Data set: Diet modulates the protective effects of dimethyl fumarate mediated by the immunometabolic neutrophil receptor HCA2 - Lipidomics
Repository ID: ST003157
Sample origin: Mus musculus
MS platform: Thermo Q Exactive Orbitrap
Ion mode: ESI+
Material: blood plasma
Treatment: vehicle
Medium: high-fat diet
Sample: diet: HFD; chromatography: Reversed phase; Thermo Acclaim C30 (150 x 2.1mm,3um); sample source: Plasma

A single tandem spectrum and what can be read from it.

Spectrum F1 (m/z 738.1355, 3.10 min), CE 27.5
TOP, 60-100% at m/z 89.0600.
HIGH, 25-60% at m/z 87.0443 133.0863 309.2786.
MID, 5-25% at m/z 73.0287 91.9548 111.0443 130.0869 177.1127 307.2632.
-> Fragments with one fitting formula: 89.0600 C4H9O2+, 87.0443 C4H7O2+, 73.0287 C3H5O2+. Formula: undetermined. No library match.
